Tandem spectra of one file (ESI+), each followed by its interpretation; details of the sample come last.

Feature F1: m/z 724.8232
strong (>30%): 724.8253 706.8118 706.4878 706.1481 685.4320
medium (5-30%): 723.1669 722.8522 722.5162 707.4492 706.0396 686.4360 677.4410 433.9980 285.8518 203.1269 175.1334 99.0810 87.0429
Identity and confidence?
Neutral losses: H2O to 706.8118. By mass alone: 99.0810 C6H11O+. No confident formula. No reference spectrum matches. Eluted at 10.6 min.

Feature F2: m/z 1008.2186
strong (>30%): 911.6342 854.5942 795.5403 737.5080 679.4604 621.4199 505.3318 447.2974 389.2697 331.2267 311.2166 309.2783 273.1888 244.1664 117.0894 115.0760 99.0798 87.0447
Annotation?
By mass alone: 115.0760 C6H11O2+, 87.0447 C4H7O2+. No confident formula. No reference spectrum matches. Eluted at 10.3 min.

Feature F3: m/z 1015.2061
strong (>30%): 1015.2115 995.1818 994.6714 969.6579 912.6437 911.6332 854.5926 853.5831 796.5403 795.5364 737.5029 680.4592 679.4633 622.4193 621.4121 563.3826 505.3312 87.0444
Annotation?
By mass alone: 87.0444 C4H7O2+. No confident formula. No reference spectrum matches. Eluted at 10.2 min.

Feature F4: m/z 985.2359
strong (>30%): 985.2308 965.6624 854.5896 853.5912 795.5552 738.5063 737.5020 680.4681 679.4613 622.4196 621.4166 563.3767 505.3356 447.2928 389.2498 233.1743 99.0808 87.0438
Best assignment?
By mass alone: 99.0808 C6H11O+, 87.0438 C4H7O2+. No confident formula. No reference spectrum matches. Eluted at 10.1 min.

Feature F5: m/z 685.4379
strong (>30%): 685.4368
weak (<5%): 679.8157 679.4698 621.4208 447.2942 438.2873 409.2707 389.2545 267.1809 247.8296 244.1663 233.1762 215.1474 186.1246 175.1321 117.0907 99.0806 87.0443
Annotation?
Tentative composition C42H63NaO4P+. Another ion of the same compound would help confirm this. Eluted at 10.3 min.

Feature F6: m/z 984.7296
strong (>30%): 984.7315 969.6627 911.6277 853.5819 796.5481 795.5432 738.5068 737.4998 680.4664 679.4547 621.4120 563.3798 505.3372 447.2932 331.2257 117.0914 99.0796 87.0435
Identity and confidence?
By mass alone: 117.0914 C6H13O2+, 87.0435 C4H7O2+. No confident formula. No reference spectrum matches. Eluted at 10.0 min.

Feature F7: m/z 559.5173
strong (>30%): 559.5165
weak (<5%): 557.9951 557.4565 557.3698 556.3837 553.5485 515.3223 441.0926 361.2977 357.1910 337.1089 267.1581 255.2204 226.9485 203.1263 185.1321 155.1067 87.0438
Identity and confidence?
Tentative composition C34H68N2NaO2+. Another ion of the same compound would help confirm this. Eluted at 10.4 min.

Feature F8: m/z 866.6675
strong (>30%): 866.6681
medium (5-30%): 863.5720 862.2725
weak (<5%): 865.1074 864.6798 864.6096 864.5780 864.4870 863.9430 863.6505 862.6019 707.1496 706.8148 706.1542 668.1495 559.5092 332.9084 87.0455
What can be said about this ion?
Tentative composition C48H93NNaO10+. Another ion of the same compound would help confirm this. Eluted at 10.6 min.

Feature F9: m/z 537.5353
strong (>30%): 537.5353 [C34H69N2O2+ (precursor)] 282.2793 [C18H36NO+]
medium (5-30%): 300.3130 299.3062 [C18H39N2O+] 283.2822 281.2955 [C18H37N2+]
weak (<5%): 284.2838 282.2307
Best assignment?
Tentatively N-[2-(hexadecanoylamino)ethyl]hexadecanamide, CCCCCCCCCCCCCCCC(=O)NCCNC(=O)CCCCCCCCCCCCCCC or a related isomer (C34H68N2O2, [M+H]+). Estimated probability 0.68. Eluted at 10.4 min.
Structure candidates for C34H68N2O2 [M+H]+, most likely first: N-[2-(hexadecanoylamino)ethyl]hexadecanamide, CCCCCCCCCCCCCCCC(=O)NCCNC(=O)CCCCCCCCCCCCCCC 68% | not listed 32%

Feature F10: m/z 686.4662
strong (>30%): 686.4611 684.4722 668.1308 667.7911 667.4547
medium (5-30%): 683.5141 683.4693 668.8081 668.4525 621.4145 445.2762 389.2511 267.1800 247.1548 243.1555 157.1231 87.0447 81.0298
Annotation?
Neutral losses: H2O to 668.4525. By mass alone: 87.0447 C4H7O2+. No confident formula. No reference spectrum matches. Eluted at 10.1 min.

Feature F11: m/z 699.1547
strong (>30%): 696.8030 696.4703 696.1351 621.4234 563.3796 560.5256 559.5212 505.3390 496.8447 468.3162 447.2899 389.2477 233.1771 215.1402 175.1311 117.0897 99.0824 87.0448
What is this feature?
By mass alone: 87.0448 C4H7O2+. No confident formula. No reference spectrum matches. Eluted at 10.5 min.

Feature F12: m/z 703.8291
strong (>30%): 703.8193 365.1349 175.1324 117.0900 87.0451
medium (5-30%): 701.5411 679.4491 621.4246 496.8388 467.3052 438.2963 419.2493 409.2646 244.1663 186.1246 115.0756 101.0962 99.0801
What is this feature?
By mass alone: 115.0756 C6H11O2+, 101.0962 C6H13O+. No confident formula. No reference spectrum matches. Eluted at 10.4 min.

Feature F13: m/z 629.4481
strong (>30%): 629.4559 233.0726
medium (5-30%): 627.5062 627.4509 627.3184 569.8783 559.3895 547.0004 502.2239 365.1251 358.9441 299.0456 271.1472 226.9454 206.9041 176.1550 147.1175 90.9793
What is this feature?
Tentative composition C37H61N2O6+. This scan alone may not settle the call. Eluted at 10.7 min.

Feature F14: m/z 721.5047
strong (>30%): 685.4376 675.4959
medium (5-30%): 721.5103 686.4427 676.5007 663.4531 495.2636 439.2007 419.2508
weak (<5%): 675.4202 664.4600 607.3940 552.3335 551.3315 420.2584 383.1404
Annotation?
Tentative composition C44H70N2O4P+. Another ion of the same compound would help confirm this. Much of the strong signal is not assigned to this ion. Eluted at 10.2 min.

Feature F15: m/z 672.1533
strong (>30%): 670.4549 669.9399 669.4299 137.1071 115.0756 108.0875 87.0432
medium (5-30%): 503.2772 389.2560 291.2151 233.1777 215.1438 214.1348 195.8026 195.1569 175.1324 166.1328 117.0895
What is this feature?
By mass alone: 166.1328 C9H16N3+, 137.1071 C8H13N2+, 115.0756 C6H11O2+, 87.0432 C4H7O2+. No confident formula. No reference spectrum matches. Eluted at 10.3 min.

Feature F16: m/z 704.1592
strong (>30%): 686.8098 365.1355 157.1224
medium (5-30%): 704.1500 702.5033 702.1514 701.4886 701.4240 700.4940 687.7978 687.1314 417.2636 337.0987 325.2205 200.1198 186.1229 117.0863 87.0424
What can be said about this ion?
Neutral losses: NH3 to 687.1314. By mass alone: 157.1224 C9H17O2+. No confident formula. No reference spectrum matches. Eluted at 10.4 min.

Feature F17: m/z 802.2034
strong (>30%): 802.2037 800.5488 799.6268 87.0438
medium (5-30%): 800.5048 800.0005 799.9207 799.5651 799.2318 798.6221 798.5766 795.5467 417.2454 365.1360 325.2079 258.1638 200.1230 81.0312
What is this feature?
By mass alone: 87.0438 C4H7O2+. No confident formula. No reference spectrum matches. Eluted at 10.1 min.

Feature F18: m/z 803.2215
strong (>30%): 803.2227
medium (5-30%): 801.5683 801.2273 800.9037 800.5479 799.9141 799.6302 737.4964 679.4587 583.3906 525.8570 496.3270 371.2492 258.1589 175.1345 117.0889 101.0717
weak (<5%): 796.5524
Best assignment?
By mass alone: 101.0717 C4H9N2O+. No confident formula. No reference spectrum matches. Eluted at 10.3 min.

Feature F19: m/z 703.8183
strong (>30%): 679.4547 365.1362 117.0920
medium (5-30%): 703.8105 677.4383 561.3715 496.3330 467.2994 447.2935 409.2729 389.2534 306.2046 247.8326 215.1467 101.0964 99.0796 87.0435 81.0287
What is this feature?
By mass alone: 101.0964 C6H13O+, 87.0435 C4H7O2+. No confident formula. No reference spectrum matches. Eluted at 10.4 min.

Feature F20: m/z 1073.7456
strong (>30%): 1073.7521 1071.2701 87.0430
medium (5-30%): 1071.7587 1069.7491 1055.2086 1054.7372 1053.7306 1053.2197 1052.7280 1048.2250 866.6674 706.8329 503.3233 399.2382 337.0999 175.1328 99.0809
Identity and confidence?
By mass alone: 99.0809 C6H11O+. No confident formula. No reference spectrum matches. Eluted at 10.7 min.

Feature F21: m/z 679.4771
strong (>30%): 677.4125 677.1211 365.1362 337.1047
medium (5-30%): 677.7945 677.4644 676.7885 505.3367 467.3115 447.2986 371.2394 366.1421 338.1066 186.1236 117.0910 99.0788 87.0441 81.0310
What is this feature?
By mass alone: 117.0910 C6H13O2+, 87.0441 C4H7O2+. No confident formula. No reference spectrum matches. Eluted at 10.2 min.

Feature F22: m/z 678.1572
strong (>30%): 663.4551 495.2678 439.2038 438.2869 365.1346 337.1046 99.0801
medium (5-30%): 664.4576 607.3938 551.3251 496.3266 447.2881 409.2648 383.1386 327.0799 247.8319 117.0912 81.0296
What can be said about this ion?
By mass alone: 117.0912 C6H13O2+. No confident formula. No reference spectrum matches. Eluted at 10.3 min.

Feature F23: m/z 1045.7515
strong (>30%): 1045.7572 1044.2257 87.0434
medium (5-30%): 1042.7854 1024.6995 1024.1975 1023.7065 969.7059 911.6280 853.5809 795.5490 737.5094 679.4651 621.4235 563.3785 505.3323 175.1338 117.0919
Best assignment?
By mass alone: 87.0434 C4H7O2+. No confident formula. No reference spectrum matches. Eluted at 10.5 min.

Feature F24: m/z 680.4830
strong (>30%): 664.4603 663.4562 [C42H64O4P+ loss of NH3] 607.3914 [C38H56O4P+ loss of C4H11N] 551.3278 [C34H48O4P+ loss of C8H19N] 495.2653 [C30H40O4P+ loss of C12H27N] 439.2050 [C26H32O4P+] 438.2903 389.2527 365.1350 117.0910
medium (5-30%): 563.3754 505.3355 496.3310 447.2926 409.2682 383.1396 [C22H24O4P+] 247.8324 175.1323
Which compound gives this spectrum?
Tentative composition C42H67NO4P+. This scan alone may not settle the call. Estimated probability 0.81. Eluted at 10.3 min.

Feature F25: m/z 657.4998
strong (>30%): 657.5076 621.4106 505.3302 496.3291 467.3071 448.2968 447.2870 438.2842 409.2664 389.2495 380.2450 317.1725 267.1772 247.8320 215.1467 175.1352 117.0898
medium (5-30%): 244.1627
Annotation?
No confident formula. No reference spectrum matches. Eluted at 10.1 min.

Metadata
Sample origin: Homo sapiens
Instrument: maXis
Run details: material: feces
Data set: Danone fermentation study
Keywords: fecal, fermentation, fermented foods
